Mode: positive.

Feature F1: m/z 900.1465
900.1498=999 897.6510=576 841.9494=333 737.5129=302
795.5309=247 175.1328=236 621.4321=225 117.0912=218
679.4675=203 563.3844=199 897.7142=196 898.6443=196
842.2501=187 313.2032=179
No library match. Formula: undetermined. Low-mass fragments fit 117.0912 C6H13O2+. Retention time: 9.3 min.

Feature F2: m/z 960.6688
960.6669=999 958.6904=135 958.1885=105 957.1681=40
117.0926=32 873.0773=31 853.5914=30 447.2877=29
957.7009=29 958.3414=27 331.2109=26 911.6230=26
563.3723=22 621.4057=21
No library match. Formula: undetermined. Retention time: 9.7 min.

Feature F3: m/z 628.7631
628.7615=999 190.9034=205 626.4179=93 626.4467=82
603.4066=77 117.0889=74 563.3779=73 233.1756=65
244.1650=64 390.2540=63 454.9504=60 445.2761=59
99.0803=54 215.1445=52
Likely inorganic or metal-containing ion. A better scan would help confirm this. Confidence 0.71. Retention time: 9.5 min.

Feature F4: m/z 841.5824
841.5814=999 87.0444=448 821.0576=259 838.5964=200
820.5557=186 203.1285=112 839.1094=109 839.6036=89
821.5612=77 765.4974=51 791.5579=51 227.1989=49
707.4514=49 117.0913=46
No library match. Formula: undetermined. Low-mass fragments fit 117.0913 C6H13O2+, 87.0444 C4H7O2+. Retention time: 9.2 min.

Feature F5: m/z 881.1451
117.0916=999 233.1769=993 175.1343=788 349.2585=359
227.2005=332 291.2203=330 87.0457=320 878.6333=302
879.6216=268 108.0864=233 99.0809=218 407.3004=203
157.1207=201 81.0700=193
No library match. Formula: undetermined. Low-mass fragments fit 117.0916 C6H13O2+, 99.0809 C6H11O+, 81.0700 C6H9+. Retention time: 9.3 min.

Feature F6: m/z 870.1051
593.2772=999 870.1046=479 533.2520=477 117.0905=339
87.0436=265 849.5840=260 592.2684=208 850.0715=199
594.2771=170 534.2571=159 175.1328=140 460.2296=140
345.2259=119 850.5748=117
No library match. Formula: undetermined. Low-mass fragments fit 87.0436 C4H7O2+. Retention time: 9.4 min.

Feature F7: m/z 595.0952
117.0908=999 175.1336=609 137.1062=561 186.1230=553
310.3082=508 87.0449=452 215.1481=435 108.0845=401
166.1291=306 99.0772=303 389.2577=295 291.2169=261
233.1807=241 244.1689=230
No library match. Formula: undetermined. Low-mass fragments fit 87.0449 C4H7O2+. Retention time: 9.3 min.

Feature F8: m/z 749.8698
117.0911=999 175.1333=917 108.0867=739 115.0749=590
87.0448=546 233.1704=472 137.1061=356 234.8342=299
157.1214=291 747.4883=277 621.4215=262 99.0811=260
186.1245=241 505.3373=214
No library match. Formula: undetermined. Low-mass fragments fit 99.0811 C6H11O+, 87.0448 C4H7O2+. Retention time: 9.2 min.

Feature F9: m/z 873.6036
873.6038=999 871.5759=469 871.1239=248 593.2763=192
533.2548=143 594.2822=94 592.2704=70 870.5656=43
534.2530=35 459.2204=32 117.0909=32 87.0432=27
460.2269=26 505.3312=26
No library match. Formula: undetermined. Low-mass fragments fit 87.0432 C4H7O2+. Retention time: 9.1 min.

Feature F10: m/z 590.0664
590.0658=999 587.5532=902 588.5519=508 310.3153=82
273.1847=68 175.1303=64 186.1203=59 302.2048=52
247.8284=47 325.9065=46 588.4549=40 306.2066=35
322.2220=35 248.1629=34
Likely inorganic or metal-containing ion. Confidence 0.80. Retention time: 9.1 min.

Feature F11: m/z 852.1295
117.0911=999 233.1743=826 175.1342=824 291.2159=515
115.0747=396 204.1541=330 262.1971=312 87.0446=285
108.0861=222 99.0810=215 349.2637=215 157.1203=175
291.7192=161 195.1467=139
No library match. Formula: undetermined. Low-mass fragments fit 99.0810 C6H11O+, 87.0446 C4H7O2+. Retention time: 9.1 min.

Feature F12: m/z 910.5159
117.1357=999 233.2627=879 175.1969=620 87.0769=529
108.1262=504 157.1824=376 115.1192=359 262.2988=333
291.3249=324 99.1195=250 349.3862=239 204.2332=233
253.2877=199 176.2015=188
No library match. Formula: undetermined. Retention time: 9.5 min.

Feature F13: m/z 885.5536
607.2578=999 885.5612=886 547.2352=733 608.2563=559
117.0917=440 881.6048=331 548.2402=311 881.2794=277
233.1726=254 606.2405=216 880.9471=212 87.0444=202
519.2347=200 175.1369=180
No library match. Formula: undetermined. Low-mass fragments fit 117.0917 C6H13O2+, 87.0444 C4H7O2+. Retention time: 9.4 min.

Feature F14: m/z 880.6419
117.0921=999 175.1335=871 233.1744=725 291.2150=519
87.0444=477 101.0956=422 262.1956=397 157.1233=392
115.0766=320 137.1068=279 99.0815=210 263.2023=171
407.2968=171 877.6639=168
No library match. Formula: undetermined. Low-mass fragments fit 157.1233 C9H17O2+, 137.1068 C8H13N2+, 87.0444 C4H7O2+. Retention time: 9.3 min.

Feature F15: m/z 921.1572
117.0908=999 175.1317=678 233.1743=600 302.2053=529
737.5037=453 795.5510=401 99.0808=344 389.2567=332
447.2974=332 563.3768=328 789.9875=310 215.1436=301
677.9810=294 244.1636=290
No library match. Formula: undetermined. Low-mass fragments fit 99.0808 C6H11O+. Retention time: 9.5 min.

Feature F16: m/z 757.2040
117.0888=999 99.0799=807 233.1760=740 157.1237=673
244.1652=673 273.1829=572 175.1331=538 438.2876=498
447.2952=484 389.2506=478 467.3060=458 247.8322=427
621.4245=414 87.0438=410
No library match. Formula: undetermined. Low-mass fragments fit 87.0438 C4H7O2+. Retention time: 9.2 min.

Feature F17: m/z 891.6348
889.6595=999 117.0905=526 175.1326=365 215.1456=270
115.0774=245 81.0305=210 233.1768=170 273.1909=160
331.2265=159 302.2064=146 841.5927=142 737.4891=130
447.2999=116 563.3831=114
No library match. Formula: undetermined. Retention time: 9.3 min.

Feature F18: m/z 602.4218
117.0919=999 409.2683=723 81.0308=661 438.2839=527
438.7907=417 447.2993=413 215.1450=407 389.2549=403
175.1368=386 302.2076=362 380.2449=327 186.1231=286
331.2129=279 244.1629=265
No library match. Formula: undetermined. Low-mass fragments fit 117.0919 C6H13O2+. Retention time: 9.3 min.

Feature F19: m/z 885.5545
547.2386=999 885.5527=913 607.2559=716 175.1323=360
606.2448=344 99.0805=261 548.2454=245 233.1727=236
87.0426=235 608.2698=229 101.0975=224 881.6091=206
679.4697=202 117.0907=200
Best ion formula, uncertain: C55H73N4O6+. Likely class: Tetrapyrroles and derivatives. Confidence 0.65. Retention time: 9.4 min.
Possible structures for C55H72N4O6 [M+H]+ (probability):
- 20% Pheophytin-b, C=Cc1c(C)c2cc3nc(c4c5[nH]c(cc6nc(cc1[nH]2)C(C=O)=C6CC)c(C)c5C(=O)C4C(=O)OC)C(CCC(=O)OCC=C(C)CCCC(C)CCCC(C)CCCC(C)C)C3C
- 7% C=CC1=C(C)c2cc3[nH]c(c4c5nc(cc6[nH]c(cc1n2)c(C=O)c6CC)C(C)=C5C(=O)C4C(=O)OC)C(CCC(=O)OCC=C(C)CCCC(C)CCCC(C)CCCC(C)C)C3C
- 6% C=CC1=C(C)C2=NC1=CC1=NC(=C(CC)C1=CO)C=c1[nH]c3c(c1C)C(=O)C(C(=O)OC)C=3C1=NC(=C2)C(C)C1CCC(=O)OCC=C(C)CCCC(C)CCCC(C)CCCC(C)C
- 3% CCC1=C(C)c2cc3[nH]c(cc4nc(c5c6[nH]c(cc1n2)c(C)c6C(O)=C5C(=O)OC)C(CCC(=O)OCC=C(C)CCCC(C)CCCC(C)CCCC(C)C)=C4C)c(C)c3C(C)=O
- 64% something else
Annotated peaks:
- 885.5527 = C55H73N4O6+ (precursor)
- 607.2559 = C35H35N4O6+
- 606.2448 = C35H34N4O6+•
- 548.2454 = C35H34NO5+
- 547.2386 = C35H33NO5+•
- 175.1323 = C9H19O3+
- 117.0907 = C6H13O2+
- 99.0805 = C6H11O+

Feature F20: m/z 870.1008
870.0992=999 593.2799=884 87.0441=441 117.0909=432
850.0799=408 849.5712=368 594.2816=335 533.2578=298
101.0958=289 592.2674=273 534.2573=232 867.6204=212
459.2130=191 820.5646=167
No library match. Formula: undetermined. Low-mass fragments fit 87.0441 C4H7O2+. Retention time: 9.3 min.

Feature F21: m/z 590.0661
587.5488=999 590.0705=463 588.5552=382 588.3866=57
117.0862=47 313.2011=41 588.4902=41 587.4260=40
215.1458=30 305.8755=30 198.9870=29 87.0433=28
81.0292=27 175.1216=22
Likely inorganic or metal-containing ion. A better scan would help confirm this. Confidence 0.78. Retention time: 9.1 min.

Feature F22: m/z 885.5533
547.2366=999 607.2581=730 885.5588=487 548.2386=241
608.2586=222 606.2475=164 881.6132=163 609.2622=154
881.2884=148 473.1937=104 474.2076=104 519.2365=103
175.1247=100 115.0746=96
C55H73N4O6+; most likely C55H72N4O6 as [M+H]+. No structure assigned. Likely class: Tetrapyrroles and derivatives. Confidence 0.75. Retention time: 9.4 min.
Possible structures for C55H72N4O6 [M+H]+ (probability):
- 20% Pheophytin-b, C=Cc1c(C)c2cc3nc(c4c5[nH]c(cc6nc(cc1[nH]2)C(C=O)=C6CC)c(C)c5C(=O)C4C(=O)OC)C(CCC(=O)OCC=C(C)CCCC(C)CCCC(C)CCCC(C)C)C3C
- 7% C=CC1=C(C)c2cc3[nH]c(c4c5nc(cc6[nH]c(cc1n2)c(C=O)c6CC)C(C)=C5C(=O)C4C(=O)OC)C(CCC(=O)OCC=C(C)CCCC(C)CCCC(C)CCCC(C)C)C3C
- 4% CCC1=C(C)c2cc3[nH]c(cc4nc(c5c6[nH]c(cc1n2)c(C)c6C(O)=C5C(=O)OC)C(CCC(=O)OCC=C(C)CCCC(C)CCCC(C)CCCC(C)C)=C4C)c(C)c3C(C)=O
- 4% C=Cc1c(C=O)c2cc3nc(c4c5[nH]c(cc6nc(cc1[nH]2)C(C)=C6CC)c(C)c5C(=O)C4C(=O)OC)C(CCC(=O)OCC=C(C)CCCC(C)CCCC(C)CCCC(C)C)C3C
- 65% something else
Annotated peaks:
- 885.5588 = C55H73N4O6+ (precursor)
- 607.2581 = C35H35N4O6+
- 606.2475 = C35H34N4O6+•
- 547.2366 = C33H31N4O4+
- 474.2076 = C32H28NO3+
- 473.1937 = C29H29O6+
- 115.0746 = C6H11O2+

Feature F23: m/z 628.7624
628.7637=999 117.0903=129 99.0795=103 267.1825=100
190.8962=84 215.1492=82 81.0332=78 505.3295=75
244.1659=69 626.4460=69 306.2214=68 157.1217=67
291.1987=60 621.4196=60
Likely inorganic or metal-containing ion. A better scan would help confirm this. Confidence 0.78. Retention time: 9.5 min.

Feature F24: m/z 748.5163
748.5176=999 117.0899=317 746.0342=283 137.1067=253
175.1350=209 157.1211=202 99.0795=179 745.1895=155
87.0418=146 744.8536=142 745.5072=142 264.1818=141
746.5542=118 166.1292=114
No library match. Formula: undetermined. Low-mass fragments fit 137.1067 C8H13N2+. Retention time: 9.1 min.

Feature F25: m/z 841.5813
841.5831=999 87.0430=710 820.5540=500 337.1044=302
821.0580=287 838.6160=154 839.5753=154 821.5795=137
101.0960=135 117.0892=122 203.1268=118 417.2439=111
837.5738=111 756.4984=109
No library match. Formula: undetermined. Losses from the precursor: HF to 821.5795. Retention time: 9.2 min.

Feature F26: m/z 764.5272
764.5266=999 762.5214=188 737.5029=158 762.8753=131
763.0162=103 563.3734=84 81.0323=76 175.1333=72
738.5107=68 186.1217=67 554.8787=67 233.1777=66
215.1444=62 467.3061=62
Best ion formula, uncertain: C43H75NO8P+. A better scan would help confirm this. Confidence 0.73. Retention time: 9.2 min.
Annotated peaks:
- 764.5266 = C43H75NO8P+ (precursor)
- 738.5107 = C41H73NO8P+ (C2H2 lost)
- 737.5029 = C41H72NO8P+•
- 467.3061 = C29H41NO4+•
- 233.1777 = C15H23NO+•
- 215.1444 = C15H19O+
- 175.1333 = C9H19O3+

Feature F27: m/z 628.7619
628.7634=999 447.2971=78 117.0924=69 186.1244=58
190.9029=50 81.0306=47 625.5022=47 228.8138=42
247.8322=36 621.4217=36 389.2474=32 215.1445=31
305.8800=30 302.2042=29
Likely inorganic or metal-containing ion. A better scan would help confirm this. Confidence 0.78. Retention time: 9.5 min.

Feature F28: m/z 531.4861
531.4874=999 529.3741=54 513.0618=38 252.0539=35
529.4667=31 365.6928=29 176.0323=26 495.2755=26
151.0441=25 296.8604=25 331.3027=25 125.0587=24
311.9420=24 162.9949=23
Best ion formula, uncertain: C32H64N2NaO2+. Another ion of the same compound would help confirm this. Retention time: 9.7 min.

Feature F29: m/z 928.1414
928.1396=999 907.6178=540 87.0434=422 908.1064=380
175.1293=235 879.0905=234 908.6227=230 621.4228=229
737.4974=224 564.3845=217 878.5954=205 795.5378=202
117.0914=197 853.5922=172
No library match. Formula: undetermined. Low-mass fragments fit 117.0914 C6H13O2+, 87.0434 C4H7O2+. Retention time: 9.6 min.

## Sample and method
MS platform: maXis
Study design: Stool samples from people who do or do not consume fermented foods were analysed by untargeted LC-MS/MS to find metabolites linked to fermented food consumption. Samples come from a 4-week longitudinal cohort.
Sample: run type: blank
Project: Danone fermentation study
